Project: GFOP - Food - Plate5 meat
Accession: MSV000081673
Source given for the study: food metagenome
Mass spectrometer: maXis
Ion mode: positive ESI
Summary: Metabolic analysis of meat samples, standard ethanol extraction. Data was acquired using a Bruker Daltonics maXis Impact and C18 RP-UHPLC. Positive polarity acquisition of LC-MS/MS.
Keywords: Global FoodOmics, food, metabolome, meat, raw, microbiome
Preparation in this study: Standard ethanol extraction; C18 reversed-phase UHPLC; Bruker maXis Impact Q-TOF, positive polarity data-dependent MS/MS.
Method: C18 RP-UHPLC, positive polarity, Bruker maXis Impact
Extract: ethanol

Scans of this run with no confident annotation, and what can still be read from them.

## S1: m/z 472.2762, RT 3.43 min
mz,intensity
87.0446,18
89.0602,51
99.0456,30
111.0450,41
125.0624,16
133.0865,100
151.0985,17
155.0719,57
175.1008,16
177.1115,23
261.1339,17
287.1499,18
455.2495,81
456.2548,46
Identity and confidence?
Ion C20H42NO11+, likely [M+NH4]+ of C20H38O11; structure open. A better scan would help confirm this.
Peak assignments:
87.0446 C4H7O2+
89.0602 C4H9O2+
111.0450 C6H7O2+
151.0985 C9H13NO+•
177.1115 C8H17O4+
455.2495 C20H39O11+ (loss of NH3)

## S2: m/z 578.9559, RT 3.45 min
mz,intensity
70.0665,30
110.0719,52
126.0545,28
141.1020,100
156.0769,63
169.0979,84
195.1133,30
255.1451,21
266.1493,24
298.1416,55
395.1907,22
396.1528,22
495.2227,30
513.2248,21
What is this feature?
Fragments with one fitting formula: 169.0979 C8H13N2O2+, 156.0769 C6H10N3O2+. No formula scored well. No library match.

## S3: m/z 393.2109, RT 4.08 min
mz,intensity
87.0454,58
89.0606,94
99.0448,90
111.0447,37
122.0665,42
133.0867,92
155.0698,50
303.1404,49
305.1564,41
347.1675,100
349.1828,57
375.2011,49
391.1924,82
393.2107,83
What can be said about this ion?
[M+Na]+ of C16H34O9; best candidate, uncertain: Octaethylene glycol, OCCOCCOCCOCCOCCOCCOCCOCCO.
Peak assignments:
89.0606 C4H9O2+
99.0448 C5H7O2+
111.0447 C6H7O2+
155.0698 C8H11O3+
347.1675 C14H28NaO8+ (loss of C2H6O)
349.1828 C14H30NaO8+ (loss of C2H4O)
375.2011 C16H32NaO8+ (loss of H2O)
393.2107 C16H34NaO9+ precursor

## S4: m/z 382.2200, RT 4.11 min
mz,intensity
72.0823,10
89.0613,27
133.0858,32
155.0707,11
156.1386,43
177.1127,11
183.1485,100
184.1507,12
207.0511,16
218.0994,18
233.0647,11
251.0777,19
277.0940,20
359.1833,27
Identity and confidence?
Fragments with one fitting formula: 156.1386 C9H18NO+, 155.0707 C8H11O3+. No formula scored well. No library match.

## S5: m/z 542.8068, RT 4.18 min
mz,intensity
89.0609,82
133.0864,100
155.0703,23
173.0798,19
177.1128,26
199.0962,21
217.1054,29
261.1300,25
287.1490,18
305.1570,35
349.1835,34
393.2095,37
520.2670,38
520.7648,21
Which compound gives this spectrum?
Fragments with one fitting formula: 155.0703 C8H11O3+. No formula scored well. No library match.

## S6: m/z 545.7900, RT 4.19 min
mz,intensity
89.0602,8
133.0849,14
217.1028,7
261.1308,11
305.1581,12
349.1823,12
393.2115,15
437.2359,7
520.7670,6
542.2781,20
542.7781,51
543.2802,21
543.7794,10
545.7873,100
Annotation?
Fragments with one fitting formula: 89.0602 C4H9O2+. No formula scored well. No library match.

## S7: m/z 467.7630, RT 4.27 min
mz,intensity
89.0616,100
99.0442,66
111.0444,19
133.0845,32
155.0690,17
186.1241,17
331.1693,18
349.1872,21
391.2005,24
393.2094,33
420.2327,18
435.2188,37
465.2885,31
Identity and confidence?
Fragments with one fitting formula: 111.0444 C6H7O2+, 99.0442 C5H7O2+. No formula scored well. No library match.

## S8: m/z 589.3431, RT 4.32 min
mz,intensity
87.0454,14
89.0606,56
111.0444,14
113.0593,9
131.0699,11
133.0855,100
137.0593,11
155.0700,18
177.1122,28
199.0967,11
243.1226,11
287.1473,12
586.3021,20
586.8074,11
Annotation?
Fragments with one fitting formula: 111.0444 C6H7O2+. No formula scored well. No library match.

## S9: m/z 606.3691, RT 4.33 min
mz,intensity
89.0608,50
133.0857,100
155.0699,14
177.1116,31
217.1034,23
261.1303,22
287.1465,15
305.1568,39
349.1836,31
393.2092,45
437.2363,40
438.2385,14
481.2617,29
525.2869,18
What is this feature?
Tentative composition C26H56NO14+. This spectrum alone may not be enough to confirm it.

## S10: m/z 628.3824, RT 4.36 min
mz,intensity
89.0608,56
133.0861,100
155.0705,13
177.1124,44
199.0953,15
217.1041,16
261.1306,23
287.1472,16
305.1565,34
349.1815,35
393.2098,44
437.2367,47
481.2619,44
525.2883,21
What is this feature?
Fragments with one fitting formula: 155.0705 C8H11O3+. No formula scored well. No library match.

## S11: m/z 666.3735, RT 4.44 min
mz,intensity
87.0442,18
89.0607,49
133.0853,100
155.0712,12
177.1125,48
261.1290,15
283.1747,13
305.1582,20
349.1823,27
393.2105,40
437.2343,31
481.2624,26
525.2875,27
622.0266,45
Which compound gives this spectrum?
Fragments with one fitting formula: 155.0712 C8H11O3+, 87.0442 C4H7O2+. No formula scored well. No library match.

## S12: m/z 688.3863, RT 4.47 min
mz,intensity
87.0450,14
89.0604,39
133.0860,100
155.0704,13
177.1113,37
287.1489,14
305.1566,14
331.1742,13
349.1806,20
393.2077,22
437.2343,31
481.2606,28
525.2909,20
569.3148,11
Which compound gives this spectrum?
Fragments with one fitting formula: 155.0704 C8H11O3+, 89.0604 C4H9O2+. No formula scored well. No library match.

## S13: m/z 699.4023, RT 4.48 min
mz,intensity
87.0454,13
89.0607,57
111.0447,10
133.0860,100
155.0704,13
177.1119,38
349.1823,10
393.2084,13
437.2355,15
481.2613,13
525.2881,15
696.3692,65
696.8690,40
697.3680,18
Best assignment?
Fragments with one fitting formula: 155.0704 C8H11O3+, 111.0447 C6H7O2+. No formula scored well. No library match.

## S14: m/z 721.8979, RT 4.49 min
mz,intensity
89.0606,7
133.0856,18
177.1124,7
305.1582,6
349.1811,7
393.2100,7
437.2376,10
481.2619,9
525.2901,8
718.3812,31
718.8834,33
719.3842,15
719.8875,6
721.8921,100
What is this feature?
No formula scored well. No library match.

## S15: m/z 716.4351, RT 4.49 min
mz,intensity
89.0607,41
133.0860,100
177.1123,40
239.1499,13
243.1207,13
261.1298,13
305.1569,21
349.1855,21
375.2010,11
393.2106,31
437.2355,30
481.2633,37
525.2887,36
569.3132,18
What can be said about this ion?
Tentative composition C36H58N7O8+. This spectrum alone may not be enough to confirm it.
Peak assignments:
243.1207 C8H15N6O3+
305.1569 C10H21N6O5+
349.1855 C16H29O8+
393.2106 C14H29N6O7+
437.2355 C16H33N6O8+
481.2633 C21H35N7O6+•

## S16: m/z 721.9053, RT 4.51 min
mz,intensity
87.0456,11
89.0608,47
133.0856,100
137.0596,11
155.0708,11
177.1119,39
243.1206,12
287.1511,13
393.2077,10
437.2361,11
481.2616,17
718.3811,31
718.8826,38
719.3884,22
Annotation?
Fragments with one fitting formula: 155.0708 C8H11O3+. No formula scored well. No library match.

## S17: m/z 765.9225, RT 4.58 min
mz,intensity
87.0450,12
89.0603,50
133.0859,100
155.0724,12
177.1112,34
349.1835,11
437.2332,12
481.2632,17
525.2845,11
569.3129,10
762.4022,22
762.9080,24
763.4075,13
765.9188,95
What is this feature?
Fragments with one fitting formula: 89.0603 C4H9O2+. No formula scored well. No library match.

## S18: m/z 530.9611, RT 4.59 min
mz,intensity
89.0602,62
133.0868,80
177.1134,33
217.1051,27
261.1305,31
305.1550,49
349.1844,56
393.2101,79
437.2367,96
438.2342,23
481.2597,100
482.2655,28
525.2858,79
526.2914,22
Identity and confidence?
Fragments with one fitting formula: 89.0602 C4H9O2+. No formula scored well. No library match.

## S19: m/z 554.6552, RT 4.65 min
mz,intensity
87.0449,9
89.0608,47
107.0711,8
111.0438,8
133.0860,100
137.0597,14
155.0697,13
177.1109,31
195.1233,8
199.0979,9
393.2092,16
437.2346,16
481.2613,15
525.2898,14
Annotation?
Fragments with one fitting formula: 87.0449 C4H7O2+. No formula scored well. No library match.

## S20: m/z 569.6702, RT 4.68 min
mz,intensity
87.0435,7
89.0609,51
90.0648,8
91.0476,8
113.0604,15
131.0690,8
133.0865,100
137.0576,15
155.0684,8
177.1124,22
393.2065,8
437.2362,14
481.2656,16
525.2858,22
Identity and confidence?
Fragments with one fitting formula: 113.0604 C6H9O2+. No formula scored well. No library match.

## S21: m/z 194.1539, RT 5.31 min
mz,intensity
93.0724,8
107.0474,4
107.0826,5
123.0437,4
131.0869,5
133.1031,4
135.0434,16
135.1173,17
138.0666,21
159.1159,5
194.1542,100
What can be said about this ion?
Tentative composition C12H20NO+. This spectrum alone may not be enough to confirm it.

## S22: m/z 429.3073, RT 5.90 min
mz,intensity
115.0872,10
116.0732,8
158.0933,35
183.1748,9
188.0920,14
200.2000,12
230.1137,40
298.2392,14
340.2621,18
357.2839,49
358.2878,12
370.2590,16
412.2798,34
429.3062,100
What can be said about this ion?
Tentative composition C21H41N4O5+.
Peak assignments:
115.0872 C5H11N2O+
158.0933 C6H12N3O2+
183.1748 C12H23O+
188.0920 C8H14NO4+
230.1137 C9H16N3O4+ (loss of C12H25NO)
298.2392 C17H32NO3+ (loss of C4H9N3O2)
370.2590 C20H36NO5+ (loss of CH5N3)
412.2798 C21H38N3O5+ (loss of NH3)
429.3062 C21H41N4O5+ precursor

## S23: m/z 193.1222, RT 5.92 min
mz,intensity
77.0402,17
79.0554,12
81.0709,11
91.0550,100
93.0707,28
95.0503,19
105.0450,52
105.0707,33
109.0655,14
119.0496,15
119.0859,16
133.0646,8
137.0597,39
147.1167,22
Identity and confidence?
[M+H]+ of C12H16O2; best candidate, uncertain: Senkyunolide A, CCCCC1OC(=O)C2=C1CCC=C2.
Peak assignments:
81.0709 C6H9+ (loss of C6H8O2)
91.0550 C7H7+ (loss of C5H10O2)
93.0707 C7H9+ (loss of C5H8O2)
95.0503 C6H7O+ (loss of C6H10O)
105.0707 C8H9+ (loss of C4H8O2)
109.0655 C7H9O+ (loss of C5H8O)
119.0496 C8H7O+ (loss of C4H10O)
119.0859 C9H11+ (loss of C3H6O2)
133.0646 C9H9O+ (loss of C3H8O)
137.0597 C8H9O2+ (loss of C4H8)
147.1167 C11H15+ (loss of CH2O2)
Candidates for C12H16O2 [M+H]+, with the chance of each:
Senkyunolide A, CCCCC1OC(=O)C2=C1CCC=C2 (0.57)
3-butan-2-yl-4,5-dihydro-3H-2-benzofuran-1-one, CCC(C)C1OC(=O)C2=C1CCC=C2 (0.05)
other (0.38)

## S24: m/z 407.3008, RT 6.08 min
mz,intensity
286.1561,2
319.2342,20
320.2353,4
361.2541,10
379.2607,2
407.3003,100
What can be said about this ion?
Tentative composition C20H40N4NaO3+. This ion alone may not settle the call.

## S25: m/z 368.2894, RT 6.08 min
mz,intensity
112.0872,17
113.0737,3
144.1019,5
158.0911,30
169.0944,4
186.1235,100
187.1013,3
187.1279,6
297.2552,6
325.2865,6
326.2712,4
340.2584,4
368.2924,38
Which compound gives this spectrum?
Fragments with one fitting formula: 112.0872 C5H10N3+. Candidate ion formulas, none certain: C20H38N3O3+ (55% of fragment height). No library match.

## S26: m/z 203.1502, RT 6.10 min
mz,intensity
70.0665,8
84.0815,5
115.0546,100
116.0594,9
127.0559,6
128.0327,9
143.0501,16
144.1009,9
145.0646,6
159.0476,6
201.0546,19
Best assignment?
Fragments with one fitting formula: 84.0815 C5H10N+. No formula scored well. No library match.

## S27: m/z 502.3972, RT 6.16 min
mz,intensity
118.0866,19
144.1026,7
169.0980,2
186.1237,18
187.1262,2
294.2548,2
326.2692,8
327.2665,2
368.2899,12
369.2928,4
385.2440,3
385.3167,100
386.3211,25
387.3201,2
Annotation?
Fragments with one fitting formula: 144.1026 C7H14NO2+, 118.0866 C5H12NO2+. No formula scored well. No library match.

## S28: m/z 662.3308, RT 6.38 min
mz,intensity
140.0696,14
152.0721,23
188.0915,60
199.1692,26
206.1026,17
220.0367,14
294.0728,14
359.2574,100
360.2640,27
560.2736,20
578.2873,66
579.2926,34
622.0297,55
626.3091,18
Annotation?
Tentative composition C31H53NO12P+.
Peak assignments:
188.0915 C8H14NO4+
199.1692 C12H23O2+
206.1026 C8H16NO5+
220.0367 C7H11NO5P+
294.0728 C14H14O7+•
359.2574 C23H35O3+
560.2736 C27H45O10P+•
578.2873 C30H45NO8P+ (loss of CH8O4)
579.2926 C27H48O11P+ (loss of C4H5NO)
626.3091 C31H49NO10P+ (loss of 2 H2O)
Candidates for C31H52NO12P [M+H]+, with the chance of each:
CCC=CCC=CCC=CCC=CCC=CCCCC(=O)OCC(O)COP(=O)(O)OCCNCC1(O)OCC(O)C(O)C1O (in silico) (0.11)
CCC=CCC=CCC=CCC=CCC=CCCCC(=O)OC(CO)COP(=O)(O)OCCNCC1(O)OCC(O)C(O)C1O (in silico) (0.05)
other (0.84)

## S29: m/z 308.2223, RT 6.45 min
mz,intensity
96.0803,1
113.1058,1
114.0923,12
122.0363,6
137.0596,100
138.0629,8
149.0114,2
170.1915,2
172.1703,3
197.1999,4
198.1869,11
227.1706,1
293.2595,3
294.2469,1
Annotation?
Likely Dihydrocapsaicin, COc1cc(CNC(=O)CCCCCCC(C)C)ccc1O (C18H29NO3, [M+H]+). Likely class: Phenols.
Peak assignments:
114.0923 C6H12NO+ (loss of C12H18O2)
137.0596 C8H9O2+ from *Cc1ccc(O)c(OC)c1
Candidates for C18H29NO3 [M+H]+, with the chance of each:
Dihydrocapsaicin, COc1cc(CNC(=O)CCCCCCC(C)C)ccc1O (0.88)
other (0.12)
